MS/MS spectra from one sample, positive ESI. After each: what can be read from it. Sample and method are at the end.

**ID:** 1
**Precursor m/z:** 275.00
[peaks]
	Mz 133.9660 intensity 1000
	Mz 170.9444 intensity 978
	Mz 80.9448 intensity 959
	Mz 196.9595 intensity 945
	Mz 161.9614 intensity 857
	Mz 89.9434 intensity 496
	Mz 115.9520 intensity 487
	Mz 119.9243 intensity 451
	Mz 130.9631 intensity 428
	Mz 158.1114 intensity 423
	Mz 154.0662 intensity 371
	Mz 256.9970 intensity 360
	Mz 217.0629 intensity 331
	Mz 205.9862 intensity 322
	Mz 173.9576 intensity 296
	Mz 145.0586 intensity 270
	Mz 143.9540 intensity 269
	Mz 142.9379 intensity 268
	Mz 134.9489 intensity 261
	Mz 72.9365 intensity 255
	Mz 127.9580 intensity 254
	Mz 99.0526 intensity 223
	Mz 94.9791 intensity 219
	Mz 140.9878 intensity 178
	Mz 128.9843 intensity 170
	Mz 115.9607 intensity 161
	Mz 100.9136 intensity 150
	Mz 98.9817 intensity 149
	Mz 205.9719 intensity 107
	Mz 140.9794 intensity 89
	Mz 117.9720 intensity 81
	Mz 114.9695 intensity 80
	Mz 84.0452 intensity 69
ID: Reads as inorganic or metal-containing ion. This scan alone may not settle the call. (p = 0.78). Retention time: 1.4 min.

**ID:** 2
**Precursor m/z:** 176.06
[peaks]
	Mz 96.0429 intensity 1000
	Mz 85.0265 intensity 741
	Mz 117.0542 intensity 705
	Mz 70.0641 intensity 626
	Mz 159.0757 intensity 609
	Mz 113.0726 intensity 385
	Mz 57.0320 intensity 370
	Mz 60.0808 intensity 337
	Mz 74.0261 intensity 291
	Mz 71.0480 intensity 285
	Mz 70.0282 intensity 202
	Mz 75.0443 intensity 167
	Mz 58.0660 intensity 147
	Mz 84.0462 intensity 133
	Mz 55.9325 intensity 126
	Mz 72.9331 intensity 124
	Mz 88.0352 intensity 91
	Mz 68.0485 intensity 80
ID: Reads as inorganic or metal-containing ion. This scan alone may not settle the call. (p = 0.78). Retention time: 1.4 min.

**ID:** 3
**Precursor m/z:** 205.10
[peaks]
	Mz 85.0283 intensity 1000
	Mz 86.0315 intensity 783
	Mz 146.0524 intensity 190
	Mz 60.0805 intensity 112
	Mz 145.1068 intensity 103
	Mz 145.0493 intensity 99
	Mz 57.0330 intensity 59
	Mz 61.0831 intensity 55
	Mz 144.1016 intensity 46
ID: Reads as inorganic or metal-containing ion. This scan alone may not settle the call. (p = 0.78). Retention time: 1.4 min.

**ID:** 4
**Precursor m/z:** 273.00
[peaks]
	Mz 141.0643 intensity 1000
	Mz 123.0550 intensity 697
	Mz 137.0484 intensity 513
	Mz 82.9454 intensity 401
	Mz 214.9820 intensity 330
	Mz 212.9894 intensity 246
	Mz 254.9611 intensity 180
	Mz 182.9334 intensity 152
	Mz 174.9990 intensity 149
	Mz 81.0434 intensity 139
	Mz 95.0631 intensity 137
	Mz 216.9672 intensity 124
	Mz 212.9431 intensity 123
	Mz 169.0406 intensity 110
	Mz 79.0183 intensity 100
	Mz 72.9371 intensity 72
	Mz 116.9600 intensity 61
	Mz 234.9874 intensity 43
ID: Reads as inorganic or metal-containing ion. This scan alone may not settle the call. (p = 0.78). Retention time: 1.4 min.

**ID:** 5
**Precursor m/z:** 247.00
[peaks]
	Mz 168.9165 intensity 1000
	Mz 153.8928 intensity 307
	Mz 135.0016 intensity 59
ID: Reads as inorganic or metal-containing ion. (p = 0.80). Retention time: 1.4 min.

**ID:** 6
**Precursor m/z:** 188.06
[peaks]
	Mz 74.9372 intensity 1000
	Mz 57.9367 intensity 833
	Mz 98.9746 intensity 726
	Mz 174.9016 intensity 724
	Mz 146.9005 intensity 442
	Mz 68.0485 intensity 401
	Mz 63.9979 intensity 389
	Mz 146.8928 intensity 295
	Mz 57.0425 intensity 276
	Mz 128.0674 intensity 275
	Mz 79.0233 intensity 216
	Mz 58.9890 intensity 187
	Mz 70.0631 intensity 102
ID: Reads as inorganic or metal-containing ion. This scan alone may not settle the call. (p = 0.78). Retention time: 1.4 min.

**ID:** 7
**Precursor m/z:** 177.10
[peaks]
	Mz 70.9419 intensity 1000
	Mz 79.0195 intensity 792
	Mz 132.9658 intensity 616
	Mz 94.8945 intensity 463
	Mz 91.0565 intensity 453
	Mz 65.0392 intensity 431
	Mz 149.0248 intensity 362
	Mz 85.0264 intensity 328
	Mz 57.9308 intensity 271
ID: Reads as inorganic or metal-containing ion. This scan alone may not settle the call. (p = 0.78). Retention time: 1.4 min.

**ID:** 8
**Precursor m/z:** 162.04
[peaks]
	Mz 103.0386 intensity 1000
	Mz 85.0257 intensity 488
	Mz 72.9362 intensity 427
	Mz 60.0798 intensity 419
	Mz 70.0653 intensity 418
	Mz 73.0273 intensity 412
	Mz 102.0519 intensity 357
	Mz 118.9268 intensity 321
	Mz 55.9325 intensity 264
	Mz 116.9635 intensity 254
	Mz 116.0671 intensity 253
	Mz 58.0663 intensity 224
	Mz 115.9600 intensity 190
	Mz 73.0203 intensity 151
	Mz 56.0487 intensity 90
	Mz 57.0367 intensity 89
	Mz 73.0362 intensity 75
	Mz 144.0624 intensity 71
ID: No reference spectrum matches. Formula: undetermined. By mass alone: 103.0386 C4H7O3+. Retention time: 1.4 min.

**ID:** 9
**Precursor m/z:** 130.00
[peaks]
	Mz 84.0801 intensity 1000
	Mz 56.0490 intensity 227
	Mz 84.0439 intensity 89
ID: Reads as inorganic or metal-containing ion. This scan alone may not settle the call. (p = 0.78). Retention time: 1.4 min.

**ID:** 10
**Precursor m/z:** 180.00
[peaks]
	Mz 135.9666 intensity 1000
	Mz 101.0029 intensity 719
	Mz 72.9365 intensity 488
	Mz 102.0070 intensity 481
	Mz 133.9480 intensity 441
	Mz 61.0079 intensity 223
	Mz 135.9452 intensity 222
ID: Reads as inorganic or metal-containing ion. This scan alone may not settle the call. (p = 0.78). Retention time: 1.4 min.

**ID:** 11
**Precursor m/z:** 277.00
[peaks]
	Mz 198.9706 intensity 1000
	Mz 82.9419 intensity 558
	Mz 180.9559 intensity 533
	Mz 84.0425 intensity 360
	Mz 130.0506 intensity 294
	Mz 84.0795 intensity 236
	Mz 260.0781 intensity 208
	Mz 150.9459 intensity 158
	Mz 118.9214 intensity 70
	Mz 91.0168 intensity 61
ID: Reads as inorganic or metal-containing ion. This scan alone may not settle the call. (p = 0.78). Retention time: 1.4 min.

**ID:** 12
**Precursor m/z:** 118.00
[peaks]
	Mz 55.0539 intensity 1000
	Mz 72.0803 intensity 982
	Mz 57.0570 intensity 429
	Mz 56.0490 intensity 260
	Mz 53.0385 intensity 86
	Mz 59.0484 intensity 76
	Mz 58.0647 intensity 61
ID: Reads as inorganic or metal-containing ion. This scan alone may not settle the call. (p = 0.78). Retention time: 1.4 min.

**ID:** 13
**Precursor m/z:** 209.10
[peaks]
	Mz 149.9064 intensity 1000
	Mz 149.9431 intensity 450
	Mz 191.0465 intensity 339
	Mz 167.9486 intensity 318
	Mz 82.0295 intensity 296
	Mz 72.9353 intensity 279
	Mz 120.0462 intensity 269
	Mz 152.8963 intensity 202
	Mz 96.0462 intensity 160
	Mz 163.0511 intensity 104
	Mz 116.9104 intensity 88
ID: Reads as inorganic or metal-containing ion. This scan alone may not settle the call. (p = 0.78). Retention time: 1.4 min.

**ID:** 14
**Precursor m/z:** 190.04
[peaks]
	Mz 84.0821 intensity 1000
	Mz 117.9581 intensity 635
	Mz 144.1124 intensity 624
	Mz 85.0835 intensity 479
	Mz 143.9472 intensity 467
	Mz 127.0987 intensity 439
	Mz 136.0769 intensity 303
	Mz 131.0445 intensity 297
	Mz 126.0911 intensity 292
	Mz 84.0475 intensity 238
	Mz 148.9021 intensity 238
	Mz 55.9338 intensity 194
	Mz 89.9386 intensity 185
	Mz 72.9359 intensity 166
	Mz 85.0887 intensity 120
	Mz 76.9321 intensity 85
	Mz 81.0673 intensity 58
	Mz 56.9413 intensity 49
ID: Reads as inorganic or metal-containing ion. This scan alone may not settle the call. (p = 0.78). Retention time: 1.4 min.

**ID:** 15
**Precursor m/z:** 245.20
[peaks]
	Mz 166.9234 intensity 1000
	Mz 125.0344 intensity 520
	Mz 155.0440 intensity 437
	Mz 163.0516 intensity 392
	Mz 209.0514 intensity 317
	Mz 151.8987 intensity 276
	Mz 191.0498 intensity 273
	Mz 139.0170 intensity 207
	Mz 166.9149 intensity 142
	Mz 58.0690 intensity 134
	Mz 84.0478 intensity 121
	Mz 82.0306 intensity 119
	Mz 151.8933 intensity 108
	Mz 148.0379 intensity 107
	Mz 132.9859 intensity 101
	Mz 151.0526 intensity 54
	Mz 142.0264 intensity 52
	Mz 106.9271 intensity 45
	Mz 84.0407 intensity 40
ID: Reads as inorganic or metal-containing ion. This scan alone may not settle the call. (p = 0.78). Retention time: 1.4 min.

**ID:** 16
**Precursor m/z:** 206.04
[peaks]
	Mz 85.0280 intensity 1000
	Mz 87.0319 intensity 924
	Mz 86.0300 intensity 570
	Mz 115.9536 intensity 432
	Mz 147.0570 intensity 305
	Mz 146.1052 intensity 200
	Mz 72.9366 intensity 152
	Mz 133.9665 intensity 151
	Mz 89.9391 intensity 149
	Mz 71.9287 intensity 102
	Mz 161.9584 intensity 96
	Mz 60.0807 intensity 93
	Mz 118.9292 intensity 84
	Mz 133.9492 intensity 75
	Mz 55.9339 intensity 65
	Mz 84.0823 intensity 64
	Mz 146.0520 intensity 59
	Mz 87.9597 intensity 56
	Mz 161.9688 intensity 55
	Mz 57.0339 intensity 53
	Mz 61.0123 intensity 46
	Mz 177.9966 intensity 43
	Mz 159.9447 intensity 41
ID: Reads as inorganic or metal-containing ion. This scan alone may not settle the call. (p = 0.78). Retention time: 1.4 min.

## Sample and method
Organism or sample type: Mus musculus
Mass spectrometer: ABI Sciex 5600 TripleTOF
Preparation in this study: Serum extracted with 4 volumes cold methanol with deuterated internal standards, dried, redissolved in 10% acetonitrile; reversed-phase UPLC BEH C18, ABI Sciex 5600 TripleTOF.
Genotype: Ahr heterozygous (Ahr+/-)
Treatment: none (chow diet)
Material: serum
Sample: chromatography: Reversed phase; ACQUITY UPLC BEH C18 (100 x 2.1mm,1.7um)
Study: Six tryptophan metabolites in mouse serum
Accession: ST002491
